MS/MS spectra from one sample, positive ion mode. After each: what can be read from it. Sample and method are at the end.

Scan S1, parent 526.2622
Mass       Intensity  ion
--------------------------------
69.0692    0.064      C5H9+
70.0647    0.352      C4H8N+
72.0803    0.038
83.0606    0.036
84.0439    0.224      C4H6NO+
84.0803    0.041      C5H10N+
86.0962    0.350      C5H12N+
93.0440    0.059      C5H5N2+
95.0602    0.060      C5H7N2+
98.0610    0.047      C5H8NO+
102.0555   0.093      C4H8NO2+
110.0715   1.000      C5H8N3+
111.0751   0.064
126.0550   0.053      C6H8NO2+
183.1145   0.040
187.0771   0.037
227.1152   0.406      C11H17NO4+•
228.1159   0.098
244.1674   0.066
251.1522   0.037
263.0820   0.035
341.2183   0.216
342.2208   0.037
409.2215   0.048
437.2138   0.062      C19H29N6O6+ loss of C3H7NO2
508.2512   0.096      C22H34N7O7+ loss of H2O
509.2535   0.045
526.2623   0.242      precursor
Call: C22H36N7O8+; most likely C22H35N7O8 as [M+H]+. No structure assigned. (p = 0.89). Retention time: 356 s.
Ranked candidates for C22H35N7O8 [M+H]+: CCC(C)C(NC(=O)CNC(=O)C(N)CCC(=O)O)C(=O)NC(Cc1cnc[nH]1)C(=O)NC(C)C(=O)O (in silico) (10%); CC(C)CC(NC(=O)CNC(=O)C(N)CCC(=O)O)C(=O)NC(Cc1cnc[nH]1)C(=O)NC(C)C(=O)O (5%); not listed (85%)

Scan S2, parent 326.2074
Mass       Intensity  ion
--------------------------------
57.0579    0.012
69.0693    0.053      C5H9+
70.0648    1.000      C4H8N+
71.0686    0.057
84.0434    0.021
84.0787    0.013
86.0962    0.292      C5H12N+
87.0994    0.023
98.0609    0.049      C5H8NO+
116.0708   0.157      C5H10NO2+
117.0801   0.010
126.0557   0.041      C6H8NO2+
129.1037   0.013
143.0817   0.011
183.1503   0.125      C10H19N2O+ loss of C6H9NO3
184.1543   0.025
211.1449   0.068      C11H19N2O2+ loss of C5H9NO2
213.1240   0.822      C10H17N2O3+ loss of C6H11NO
214.1280   0.077
215.1280   0.010
Call: [M+H]+ of C16H27N3O4; a weak lead is Ile-Pro-Pro, CCC(C)C(N)C(=O)N1CCCC1C(=O)N1CCCC1C(=O)O or something close to it. (p = 0.56). Retention time: 358 s.
Ranked candidates for C16H27N3O4 [M+H]+: Ile-Pro-Pro, CCC(C)C(N)C(=O)N1CCCC1C(=O)N1CCCC1C(=O)O (56%); Leu-Pro-Pro, CC(C)CC(N)C(=O)N1CCCC1C(=O)N1CCCC1C(=O)O (13%); not listed (31%)

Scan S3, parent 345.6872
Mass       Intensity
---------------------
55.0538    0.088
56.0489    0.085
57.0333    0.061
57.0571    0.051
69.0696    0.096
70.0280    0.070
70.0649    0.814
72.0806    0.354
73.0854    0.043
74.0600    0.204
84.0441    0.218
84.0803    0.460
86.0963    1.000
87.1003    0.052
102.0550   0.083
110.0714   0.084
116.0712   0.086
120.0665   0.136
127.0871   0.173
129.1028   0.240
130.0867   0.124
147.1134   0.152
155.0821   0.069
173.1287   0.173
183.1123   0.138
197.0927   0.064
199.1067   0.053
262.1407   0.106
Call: Fragments with one fitting formula: 130.0867 C6H12NO2+, 129.1028 C6H13N2O+, 127.0871 C6H11N2O+, 116.0712 C5H10NO2+, 110.0714 C5H8N3+, 102.0550 C4H8NO2+, 86.0963 C5H12N+, 84.0441 C4H6NO+, 74.0600 C3H8NO+, 72.0806 C4H10N+, 70.0649 C4H8N+, 69.0696 C5H9+, 57.0333 C3H5O+, 55.0538 C4H7+. No formula scored well. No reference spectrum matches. Retention time: 358 s.

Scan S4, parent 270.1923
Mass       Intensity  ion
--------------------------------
55.0533    0.029
69.0688    0.090
70.0651    0.125      C4H8N+
73.0394    0.032
73.0646    0.048      C4H9O+ loss of C8H15N5O
84.0800    0.170      C5H10N+ loss of C7H14N4O2
85.0388    0.035
85.0469    0.024
86.0963    0.229      C5H12N+ loss of C7H12N4O2
93.0457    0.024
98.0601    0.234      C5H8NO+ loss of C7H16N4O
110.0722   0.057      C5H8N3+ loss of C7H16N2O2
120.0821   0.047
129.1015   0.069      C6H13N2O+ loss of C6H11N3O
138.1276   0.063      C9H16N+ loss of C3H8N4O2
140.0841   0.027
141.1024   0.030
156.0779   0.041      C6H10N3O2+ loss of C6H14N2
166.1233   0.040
182.1660   0.027
183.1498   0.273      C10H19N2O+ loss of C2H5N3O
203.1067   0.032
211.1440   1.000      C11H19N2O2+ loss of CH5N3
212.1470   0.143
225.1704   0.033
228.1709   0.025
253.1636   0.058
270.1935   0.373      precursor
Call: [M+H]+ of C12H23N5O2; a weak lead is cyclo(L-Leu-Arg), CC(C)CC1NC(=O)C(CCCNC(=N)N)NC1=O or something close to it. Likely class: Carboxylic acids and derivatives. (p = 0.52). Retention time: 361 s.
Ranked candidates for C12H23N5O2 [M+H]+: cyclo(L-Leu-Arg), CC(C)CC1NC(=O)C(CCCNC(=N)N)NC1=O (44%); CCC(C)C1NC(=O)C(CCCNC(=N)N)NC1=O (in silico) (7%); not listed (49%)

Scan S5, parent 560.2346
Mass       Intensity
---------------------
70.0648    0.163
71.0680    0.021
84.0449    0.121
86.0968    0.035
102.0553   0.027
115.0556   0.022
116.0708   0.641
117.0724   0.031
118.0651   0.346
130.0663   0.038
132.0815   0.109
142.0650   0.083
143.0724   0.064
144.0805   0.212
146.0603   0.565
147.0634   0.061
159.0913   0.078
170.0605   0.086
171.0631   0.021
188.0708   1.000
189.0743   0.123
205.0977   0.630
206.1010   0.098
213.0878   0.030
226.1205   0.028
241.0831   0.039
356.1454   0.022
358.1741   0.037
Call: Fragments with one fitting formula: 144.0805 C10H10N+, 142.0650 C10H8N+, 132.0815 C9H10N+, 118.0651 C8H8N+, 116.0708 C5H10NO2+, 84.0449 C4H6NO+, 70.0648 C4H8N+. No formula scored well. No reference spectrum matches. Retention time: 365 s.

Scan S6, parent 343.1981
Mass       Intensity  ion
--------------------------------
69.0692    0.039
70.0275    0.049
70.0646    1.000      C4H8N+
72.0803    0.054      C4H10N+
83.0614    0.030
84.0441    0.078      C4H6NO+
84.0807    0.030
86.0960    0.161      C5H12N+
87.0546    0.058      C3H7N2O+
110.0233   0.033
110.0710   0.042      C5H8N3+
113.0706   0.027
125.0706   0.062      C6H9N2O+
139.0506   0.030
167.0822   0.044      C8H11N2O2+ loss of C7H16N2O3
184.1078   0.064      C8H14N3O2+ loss of C7H13NO3
195.0761   0.031
196.0619   0.027
211.1077   0.038
229.1548   0.358      C11H21N2O3+ loss of C4H6N2O2
230.1581   0.054
239.1391   0.215      C12H19N2O3+ loss of C3H8N2O2
244.1642   0.028
266.1502   0.051      C13H20N3O3+ loss of C2H7NO2
267.1333   0.187      C13H19N2O4+ loss of C2H8N2O
284.1622   0.030
309.1437   0.212
310.1480   0.054
Call: [M+H]+ of C15H26N4O5; a weak lead is Asn-Pro-Ile, CCC(C)C(NC(=O)C1CCCN1C(=O)C(N)CC(N)=O)C(=O)O or something close to it. (p = 0.52). Retention time: 377 s.
Ranked candidates for C15H26N4O5 [M+H]+: Asn-Pro-Ile, CCC(C)C(NC(=O)C1CCCN1C(=O)C(N)CC(N)=O)C(=O)O (14%); Asn-Pro-Leu, CC(C)CC(NC(=O)C1CCCN1C(=O)C(N)CC(N)=O)C(=O)O (8%); not listed (78%)

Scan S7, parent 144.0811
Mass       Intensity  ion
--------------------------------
53.0373    0.028
61.0275    0.045
65.0379    0.092      C5H5+ loss of C5H5N
69.0311    0.031
77.0030    0.021
77.0365    0.058
78.0449    0.036
89.0377    0.150      C7H5+ loss of C3H5N
90.0464    0.206      C7H6+•
91.0543    0.024      C7H7+ loss of C3H3N
97.9913    0.024
99.0434    0.027
102.0113   0.024
102.0457   0.042      C8H6+•
103.0559   0.052
104.0492   0.031      C7H6N+ loss of C3H4
105.0453   0.029
115.0546   0.322      C9H7+ loss of CH3N
116.0594   0.061
117.0561   0.063
117.0696   0.110      C9H9+ loss of HCN
118.0639   0.039
125.0395   0.016
127.0549   0.071      C10H7+ loss of NH3
128.0491   0.046      C9H6N+ loss of CH4
142.0639   0.065
144.0809   1.000      precursor
Call: Composition C10H10N+; not identified further. A better scan would help confirm this. (p = 0.96). Retention time: 387 s.

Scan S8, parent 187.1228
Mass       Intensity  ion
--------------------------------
65.0391    0.032      C5H5+ loss of C7H10N2
70.0653    0.028      C4H8N+ loss of C8H7N
77.0379    0.036      C6H5+ loss of C6H10N2
90.0461    0.046      C7H6+•
91.0546    0.114      C7H7+ loss of C5H8N2
92.0575    0.017
103.0539   0.021      C8H7+ loss of C4H8N2
104.0502   0.024      C7H6N+ loss of C5H9N
115.0540   0.033      C9H7+ loss of C3H8N2
117.0578   0.060      C8H7N+•
118.0642   0.124
119.0699   0.027
128.0502   0.037      C9H6N+ loss of C3H9N
130.0643   0.029
131.0730   0.018      C9H9N+•
142.0656   0.026      C10H8N+ loss of C2H7N
143.0605   0.042      C9H7N2+ loss of C3H8
143.0729   0.034      C10H9N+•
144.0683   0.047      C9H8N2+•
144.0813   0.021      C10H10N+ loss of C2H5N
145.0757   0.144      C9H9N2+ loss of C3H6
146.0834   0.023      C9H10N2+•
154.0658   0.019
158.0851   0.057
167.0728   0.023
170.0968   0.038      C12H12N+ loss of NH3
172.0981   0.028
187.1235   1.000      precursor
Call: C12H15N2+; most likely C12H14N2 as [M+H]+. No structure assigned. (p = 0.82). Retention time: 389 s.

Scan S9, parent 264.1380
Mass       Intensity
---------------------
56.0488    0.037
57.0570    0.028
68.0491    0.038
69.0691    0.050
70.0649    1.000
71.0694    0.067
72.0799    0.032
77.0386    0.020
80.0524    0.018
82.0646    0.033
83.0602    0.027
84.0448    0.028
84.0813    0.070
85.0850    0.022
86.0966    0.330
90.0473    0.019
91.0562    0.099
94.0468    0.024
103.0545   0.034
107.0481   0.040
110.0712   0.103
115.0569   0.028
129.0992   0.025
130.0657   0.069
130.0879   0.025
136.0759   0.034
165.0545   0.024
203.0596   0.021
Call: Candidate ion formulas, none certain: C18H18NO+, score 0.94. Assuming C18H18NO+: assigned ions: 130.0657 C9H8N+, 84.0813 C5H10N+, 70.0649 C4H8N+, 69.0691 C5H9+. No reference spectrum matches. Retention time: 396 s.

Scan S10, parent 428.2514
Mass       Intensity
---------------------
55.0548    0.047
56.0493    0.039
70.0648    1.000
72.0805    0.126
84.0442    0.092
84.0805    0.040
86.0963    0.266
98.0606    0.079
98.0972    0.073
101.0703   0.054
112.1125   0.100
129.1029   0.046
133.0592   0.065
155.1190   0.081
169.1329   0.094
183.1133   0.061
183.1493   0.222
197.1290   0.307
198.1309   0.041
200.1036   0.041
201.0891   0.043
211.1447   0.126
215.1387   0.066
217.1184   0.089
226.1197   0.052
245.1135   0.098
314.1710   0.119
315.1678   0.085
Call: Fragments with one fitting formula: 112.1125 C7H14N+, 98.0972 C6H12N+, 98.0606 C5H8NO+, 86.0963 C5H12N+, 84.0442 C4H6NO+, 72.0805 C4H10N+, 70.0648 C4H8N+. No formula scored well. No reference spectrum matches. Retention time: 397 s.

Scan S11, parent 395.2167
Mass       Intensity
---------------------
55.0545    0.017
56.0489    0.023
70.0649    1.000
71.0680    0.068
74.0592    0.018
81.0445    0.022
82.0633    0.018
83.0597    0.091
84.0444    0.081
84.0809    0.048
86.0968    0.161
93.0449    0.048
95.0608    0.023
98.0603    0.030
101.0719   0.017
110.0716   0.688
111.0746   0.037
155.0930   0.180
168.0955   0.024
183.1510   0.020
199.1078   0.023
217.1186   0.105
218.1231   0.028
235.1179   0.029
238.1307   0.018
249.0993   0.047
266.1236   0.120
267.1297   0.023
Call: Fragments with one fitting formula: 155.0930 C6H11N4O+, 110.0716 C5H8N3+, 86.0968 C5H12N+, 84.0444 C4H6NO+, 70.0649 C4H8N+. No formula scored well. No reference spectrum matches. Retention time: 399 s.

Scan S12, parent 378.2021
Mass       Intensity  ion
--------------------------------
55.0539    0.032
69.0695    0.020
70.0646    1.000      C4H8N+
71.0680    0.031
72.0801    0.191      C4H10N+
84.0442    0.013
84.0803    0.024
86.0956    0.045      C5H12N+
91.0535    0.028
95.0614    0.015
98.0613    0.030
109.0646   0.016
110.0720   0.034
116.0710   0.089      C5H10NO2+
119.0490   0.025
120.0811   0.012
126.0550   0.016
136.0757   0.098      C8H10NO+
165.0547   0.016
169.1347   0.036
182.0807   0.028
197.1281   0.037
198.1329   0.014
231.0993   0.012
235.1443   0.034
279.1336   0.401      C14H19N2O4+ loss of C5H9NO
280.1373   0.067
378.2023   0.013      precursor
Call: [M+H]+ of C19H27N3O5; a weak lead is Tyr-Val-Pro, CC(C)C(NC(=O)C(N)Cc1ccc(O)cc1)C(=O)N1CCCC1C(=O)O or something close to it. Likely class: Carboxylic acids and derivatives. A better scan would help confirm this. (p = 0.52). Retention time: 410 s.
Ranked candidates for C19H27N3O5 [M+H]+: Val-Tyr-Pro, CC(C)C(N)C(=O)NC(Cc1ccc(O)cc1)C(=O)N1CCCC1C(=O)O (25%); Tyr-Val-Pro, CC(C)C(NC(=O)C(N)Cc1ccc(O)cc1)C(=O)N1CCCC1C(=O)O (18%); not listed (57%)

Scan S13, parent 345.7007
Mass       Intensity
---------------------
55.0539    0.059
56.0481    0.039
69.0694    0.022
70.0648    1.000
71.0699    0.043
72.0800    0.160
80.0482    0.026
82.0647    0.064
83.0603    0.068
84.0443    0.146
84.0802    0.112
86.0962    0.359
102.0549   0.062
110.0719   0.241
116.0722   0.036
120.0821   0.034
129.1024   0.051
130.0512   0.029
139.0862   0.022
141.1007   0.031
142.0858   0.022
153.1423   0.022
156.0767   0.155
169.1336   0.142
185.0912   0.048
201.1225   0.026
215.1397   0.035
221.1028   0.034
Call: Fragments with one fitting formula: 129.1024 C6H13N2O+, 102.0549 C4H8NO2+, 86.0962 C5H12N+, 84.0443 C4H6NO+, 83.0603 C4H7N2+, 82.0647 C5H8N+, 70.0648 C4H8N+, 55.0539 C4H7+. No formula scored well. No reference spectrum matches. Retention time: 410 s.

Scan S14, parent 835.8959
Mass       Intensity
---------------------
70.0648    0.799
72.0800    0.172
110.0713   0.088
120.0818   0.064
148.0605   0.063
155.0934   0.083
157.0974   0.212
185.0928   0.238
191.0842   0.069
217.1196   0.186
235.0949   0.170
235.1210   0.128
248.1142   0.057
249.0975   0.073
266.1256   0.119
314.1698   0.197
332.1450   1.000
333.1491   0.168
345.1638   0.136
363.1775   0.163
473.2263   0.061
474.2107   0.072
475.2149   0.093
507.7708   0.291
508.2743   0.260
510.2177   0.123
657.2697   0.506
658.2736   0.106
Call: Fragments with one fitting formula: 157.0974 C7H13N2O2+, 155.0934 C6H11N4O+, 110.0713 C5H8N3+, 70.0648 C4H8N+. No formula scored well. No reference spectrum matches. Retention time: 416 s.

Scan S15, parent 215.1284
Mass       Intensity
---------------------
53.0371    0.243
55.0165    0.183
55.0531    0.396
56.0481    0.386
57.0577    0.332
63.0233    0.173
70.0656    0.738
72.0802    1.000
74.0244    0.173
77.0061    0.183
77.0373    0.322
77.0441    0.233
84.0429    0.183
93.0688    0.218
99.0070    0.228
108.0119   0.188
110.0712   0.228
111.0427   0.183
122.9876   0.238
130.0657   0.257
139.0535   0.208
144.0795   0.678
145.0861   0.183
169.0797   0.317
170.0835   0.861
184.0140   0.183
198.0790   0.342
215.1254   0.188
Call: Fragments with one fitting formula: 145.0861 C7H13O3+, 130.0657 C9H8N+, 110.0712 C5H8N3+, 70.0656 C4H8N+. No formula scored well. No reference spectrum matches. Retention time: 419 s.

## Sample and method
Source: Pseudomonas aeruginosa
Acquired on: timsTOF Pro
Preparation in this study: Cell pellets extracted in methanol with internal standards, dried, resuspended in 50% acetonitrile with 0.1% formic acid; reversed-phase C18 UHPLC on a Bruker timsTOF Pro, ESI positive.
This injection: time: grown to OD600 about 2; extract: methanol; medium: LB medium; method: reversed-phase C18 LC-MS, ESI positive, timsTOF Pro; material: bacterial cell pellet; strain: isolate MHH17704
Project: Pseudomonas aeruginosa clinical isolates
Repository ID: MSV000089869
